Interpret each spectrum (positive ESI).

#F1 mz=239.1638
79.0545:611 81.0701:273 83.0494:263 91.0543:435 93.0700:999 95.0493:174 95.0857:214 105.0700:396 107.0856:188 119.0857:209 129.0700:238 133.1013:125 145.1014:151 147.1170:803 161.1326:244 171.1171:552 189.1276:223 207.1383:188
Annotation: Likely formula C14H22O3 ([M+H]+, ion C14H23O3+). (p = 0.75). Retention 302 s.
Annotated peaks: m/z 79.0545 C6H7+; m/z 81.0701 C6H9+; m/z 83.0494 C5H7O+; m/z 91.0543 C7H7+; m/z 93.0700 C7H9+; m/z 95.0493 C6H7O+; m/z 95.0857 C7H11+; m/z 105.0700 C8H9+; m/z 107.0856 C8H11+; m/z 119.0857 C9H11+; m/z 129.0700 C10H9+; m/z 133.1013 C10H13+; m/z 145.1014 C11H13+ (loss of C3H10O3); m/z 147.1170 C11H15+ (loss of C3H8O3); m/z 161.1326 C12H17+ (loss of C2H6O3); m/z 171.1171 C13H15+ (loss of CH8O3); m/z 189.1276 C13H17O+ (loss of CH6O2); m/z 207.1383 C13H19O2+ (loss of CH4O)

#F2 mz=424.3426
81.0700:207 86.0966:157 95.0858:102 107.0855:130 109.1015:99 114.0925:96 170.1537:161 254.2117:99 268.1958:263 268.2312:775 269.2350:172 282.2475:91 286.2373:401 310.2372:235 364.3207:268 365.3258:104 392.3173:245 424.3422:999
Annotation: The ion is C25H46NO4+. (p = 0.95). Retention 285 s.
Annotated peaks: m/z 81.0700 C6H9+; m/z 86.0966 C5H12N+; m/z 95.0858 C7H11+; m/z 107.0855 C8H11+; m/z 109.1015 C8H13+; m/z 170.1537 C10H20NO+; m/z 254.2117 C15H28NO2+; m/z 286.2373 C16H32NO3+; m/z 310.2372 C18H32NO3+; m/z 364.3207 C23H42NO2+ (loss of C2H4O2); m/z 392.3173 C24H42NO3+ (loss of CH4O); m/z 424.3422 precursor

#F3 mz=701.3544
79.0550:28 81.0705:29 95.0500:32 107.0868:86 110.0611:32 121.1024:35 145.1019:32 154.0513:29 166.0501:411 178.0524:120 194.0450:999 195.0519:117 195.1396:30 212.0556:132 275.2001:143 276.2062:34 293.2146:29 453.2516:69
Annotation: Tentative formulas, best first: C42H48F3N2O4+ 0.83. The first would be C42H47F3N2O4 as [M+H]+. Under C42H48F3N2O4+: fragments: 453.2516 C28H32F3N2+, 275.2001 C18H27O2+, 194.0450 C9H8NO4+, 166.0501 C8H8NO3+, 107.0868 C5H12FO+. Retention 231 s.

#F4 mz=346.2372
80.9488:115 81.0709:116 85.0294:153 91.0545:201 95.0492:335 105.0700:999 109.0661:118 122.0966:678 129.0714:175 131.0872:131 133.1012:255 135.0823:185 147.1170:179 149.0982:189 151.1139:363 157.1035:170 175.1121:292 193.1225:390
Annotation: Low-mass fragments fit 147.1170 C11H15+, 133.1012 C10H13+, 122.0966 C8H12N+, 105.0700 C8H9+, 95.0492 C6H7O+, 91.0545 C7H7+. Often a marker: 91.0545 (benzyl or tropylium); isomers are possible. Tentative formulas, best first: C21H32NO3+ 0.46. Retention 246 s.

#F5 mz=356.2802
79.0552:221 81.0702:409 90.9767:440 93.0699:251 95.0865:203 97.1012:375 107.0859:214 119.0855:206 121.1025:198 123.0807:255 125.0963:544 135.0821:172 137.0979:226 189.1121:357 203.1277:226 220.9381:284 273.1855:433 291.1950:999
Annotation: Low-mass fragments fit 125.0963 C8H13O+, 123.0807 C8H11O+, 119.0855 C9H11+, 107.0859 C8H11+, 97.1012 C7H13+, 93.0699 C7H9+, 81.0702 C6H9+. Retention 266 s.

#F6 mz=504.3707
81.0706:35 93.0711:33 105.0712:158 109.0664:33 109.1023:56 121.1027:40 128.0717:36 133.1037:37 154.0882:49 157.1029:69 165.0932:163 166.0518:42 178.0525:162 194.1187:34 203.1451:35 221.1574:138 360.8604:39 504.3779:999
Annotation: Low-mass fragments fit 81.0706 C6H9+. Retention 275 s.

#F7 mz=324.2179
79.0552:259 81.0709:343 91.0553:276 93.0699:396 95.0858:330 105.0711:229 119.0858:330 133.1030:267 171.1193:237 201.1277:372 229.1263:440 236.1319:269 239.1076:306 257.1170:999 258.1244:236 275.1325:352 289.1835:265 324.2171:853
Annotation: Tentative composition C18H30NO4+. This ion alone may not settle the call. Retention 269 s.

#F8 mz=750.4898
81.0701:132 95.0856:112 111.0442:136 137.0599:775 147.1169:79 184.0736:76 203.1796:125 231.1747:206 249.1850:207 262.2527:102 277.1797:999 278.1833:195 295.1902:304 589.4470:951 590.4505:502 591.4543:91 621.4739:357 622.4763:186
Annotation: Low-mass fragments fit 147.1169 C11H15+, 111.0442 C6H7O2+, 95.0856 C7H11+, 81.0701 C6H9+. Retention 335 s.

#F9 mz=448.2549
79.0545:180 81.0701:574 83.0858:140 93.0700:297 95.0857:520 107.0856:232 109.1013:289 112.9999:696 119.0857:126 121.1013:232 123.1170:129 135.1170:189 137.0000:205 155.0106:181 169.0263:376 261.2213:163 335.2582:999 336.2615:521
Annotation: Low-mass fragments fit 135.1170 C10H15+, 123.1170 C9H15+, 121.1013 C9H13+, 119.0857 C9H11+, 109.1013 C8H13+, 107.0856 C8H11+, 95.0857 C7H11+, 93.0700 C7H9+, 83.0858 C6H11+, 81.0701 C6H9+, 79.0545 C6H7+. Retention 304 s.

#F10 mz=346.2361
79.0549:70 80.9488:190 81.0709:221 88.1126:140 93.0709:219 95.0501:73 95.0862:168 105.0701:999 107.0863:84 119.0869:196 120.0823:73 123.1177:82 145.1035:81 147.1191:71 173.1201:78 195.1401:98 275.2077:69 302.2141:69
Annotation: Low-mass fragments fit 123.1177 C9H15+, 107.0863 C8H11+, 105.0701 C8H9+, 95.0862 C7H11+, 88.1126 C5H14N+, 79.0549 C6H7+. Retention 220 s.

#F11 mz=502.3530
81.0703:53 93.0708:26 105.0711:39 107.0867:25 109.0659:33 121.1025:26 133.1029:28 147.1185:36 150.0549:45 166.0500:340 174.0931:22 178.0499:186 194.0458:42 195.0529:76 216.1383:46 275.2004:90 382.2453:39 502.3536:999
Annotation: Low-mass fragments fit 81.0703 C6H9+. Retention 285 s.

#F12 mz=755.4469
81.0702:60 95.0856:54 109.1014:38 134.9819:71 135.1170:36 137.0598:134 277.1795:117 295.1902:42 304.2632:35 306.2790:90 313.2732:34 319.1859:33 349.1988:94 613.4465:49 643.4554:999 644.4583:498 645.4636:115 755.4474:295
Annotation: Low-mass fragments fit 95.0856 C7H11+, 81.0702 C6H9+. Retention 334 s.

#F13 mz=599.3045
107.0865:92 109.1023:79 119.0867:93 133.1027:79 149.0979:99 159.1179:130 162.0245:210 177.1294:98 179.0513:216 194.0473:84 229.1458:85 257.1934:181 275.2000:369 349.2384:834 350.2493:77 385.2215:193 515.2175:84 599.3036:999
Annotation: Losses from the precursor: C12H20O10 to 275.2000. Retention 221 s.

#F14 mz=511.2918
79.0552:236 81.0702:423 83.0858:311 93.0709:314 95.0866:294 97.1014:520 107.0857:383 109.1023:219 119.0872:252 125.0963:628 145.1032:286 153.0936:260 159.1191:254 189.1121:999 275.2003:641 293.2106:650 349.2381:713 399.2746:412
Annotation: Losses from the precursor: C6H10O5 to 349.2381. Low-mass fragments fit 125.0963 C8H13O+, 107.0857 C8H11+, 97.1014 C7H13+, 83.0858 C6H11+, 81.0702 C6H9+. Retention 230 s.

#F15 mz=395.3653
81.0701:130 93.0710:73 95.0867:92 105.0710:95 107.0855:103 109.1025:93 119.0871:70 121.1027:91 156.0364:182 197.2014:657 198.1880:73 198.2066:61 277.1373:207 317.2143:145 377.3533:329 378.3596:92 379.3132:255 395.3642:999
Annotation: Tentative composition C24H47N2O2+. This scan alone may not settle the call. Retention 301 s.

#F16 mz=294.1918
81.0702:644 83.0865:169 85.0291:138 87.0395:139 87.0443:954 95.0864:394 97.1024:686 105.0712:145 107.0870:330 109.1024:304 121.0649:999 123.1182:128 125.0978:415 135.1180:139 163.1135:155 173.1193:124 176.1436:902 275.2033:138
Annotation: Low-mass fragments fit 87.0443 C4H7O2+, 85.0291 C4H5O2+, 81.0702 C6H9+. Tentative formulas, best first: C13H28NO6+ 0.30. Retention 209 s.

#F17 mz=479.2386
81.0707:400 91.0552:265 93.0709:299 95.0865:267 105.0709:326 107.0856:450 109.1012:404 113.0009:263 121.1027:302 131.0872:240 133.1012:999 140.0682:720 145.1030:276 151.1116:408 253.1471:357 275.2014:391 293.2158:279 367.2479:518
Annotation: Low-mass fragments fit 133.1012 C10H13+, 109.1012 C8H13+, 107.0856 C8H11+. Retention 271 s.

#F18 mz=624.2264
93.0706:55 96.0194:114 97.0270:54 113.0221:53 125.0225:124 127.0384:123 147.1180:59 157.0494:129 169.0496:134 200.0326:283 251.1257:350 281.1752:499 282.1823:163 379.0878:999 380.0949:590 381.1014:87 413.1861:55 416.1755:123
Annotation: Low-mass fragments fit 96.0194 C3H2N3O+, 93.0706 C7H9+. Retention 193 s.

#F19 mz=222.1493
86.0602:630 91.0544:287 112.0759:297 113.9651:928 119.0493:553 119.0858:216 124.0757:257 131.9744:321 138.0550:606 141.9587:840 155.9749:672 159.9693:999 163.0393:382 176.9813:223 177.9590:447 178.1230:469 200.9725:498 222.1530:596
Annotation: Tentative composition C13H20NO2+. This scan alone may not settle the call. Much of the strong signal is not assigned to this ion. Retention 225 s.

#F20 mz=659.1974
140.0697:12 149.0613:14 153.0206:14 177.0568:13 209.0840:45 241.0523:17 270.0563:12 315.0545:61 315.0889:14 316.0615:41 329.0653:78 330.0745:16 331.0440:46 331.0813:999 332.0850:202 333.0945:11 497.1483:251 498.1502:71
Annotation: Tentative composition C32H35O15+. This ion alone may not settle the call. (p = 0.72). Retention 190 s.
Annotated peaks: m/z 315.0545 C9H15O12+; m/z 329.0653 C17H13O7+; m/z 331.0440 C16H11O8+; m/z 331.0813 C17H15O7+

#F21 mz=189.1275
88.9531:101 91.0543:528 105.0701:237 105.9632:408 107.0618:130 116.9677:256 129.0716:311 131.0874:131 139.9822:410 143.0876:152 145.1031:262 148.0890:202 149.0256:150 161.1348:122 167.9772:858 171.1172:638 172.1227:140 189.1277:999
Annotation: The ion is C13H17O+. Much of the strong signal is not assigned to this ion. Retention 257 s.

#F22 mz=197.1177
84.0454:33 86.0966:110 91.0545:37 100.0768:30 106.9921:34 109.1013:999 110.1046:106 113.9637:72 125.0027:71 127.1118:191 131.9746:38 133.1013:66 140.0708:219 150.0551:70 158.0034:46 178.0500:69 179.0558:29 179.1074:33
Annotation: Low-mass fragments fit 140.0708 C7H10NO2+, 133.1013 C10H13+, 127.1118 C8H15O+, 109.1013 C8H13+, 86.0966 C5H12N+. Retention 200 s.

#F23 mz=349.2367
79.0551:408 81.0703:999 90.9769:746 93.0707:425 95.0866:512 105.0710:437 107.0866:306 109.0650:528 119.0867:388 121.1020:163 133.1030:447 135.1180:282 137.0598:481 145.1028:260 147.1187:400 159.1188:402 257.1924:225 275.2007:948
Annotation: The ion is C21H33O4+. This scan alone may not settle the call. Retention 248 s.

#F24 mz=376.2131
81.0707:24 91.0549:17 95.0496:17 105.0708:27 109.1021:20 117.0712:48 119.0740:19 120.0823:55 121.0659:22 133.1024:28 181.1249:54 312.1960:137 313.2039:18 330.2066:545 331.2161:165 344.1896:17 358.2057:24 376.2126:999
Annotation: Tentative composition C21H30NO5+. (p = 0.78). Retention 194 s.
Annotated peaks: m/z 81.0707 C6H9+; m/z 105.0708 C8H9+; m/z 121.0659 C8H9O+; m/z 312.1960 C20H26NO2+ (loss of CH2O2 + H2O); m/z 330.2066 C20H28NO3+ (loss of CH2O2); m/z 376.2126 precursor

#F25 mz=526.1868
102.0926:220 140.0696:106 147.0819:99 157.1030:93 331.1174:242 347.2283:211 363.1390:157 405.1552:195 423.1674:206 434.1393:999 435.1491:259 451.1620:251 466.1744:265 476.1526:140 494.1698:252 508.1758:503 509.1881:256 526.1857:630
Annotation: Losses from the precursor: H2O to 508.1758. Retention 209 s.

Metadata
Organism or sample type: Zea mays
MS platform: Q-Exactive
Study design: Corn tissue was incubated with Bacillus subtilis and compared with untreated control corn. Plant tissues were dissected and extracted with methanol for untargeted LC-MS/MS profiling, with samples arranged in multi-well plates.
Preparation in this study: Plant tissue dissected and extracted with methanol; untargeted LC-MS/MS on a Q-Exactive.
Material: corn plant tissue
Treatment: untreated control
Extract: methanol
Study: Corn-Bacillus Interaction V
Tags: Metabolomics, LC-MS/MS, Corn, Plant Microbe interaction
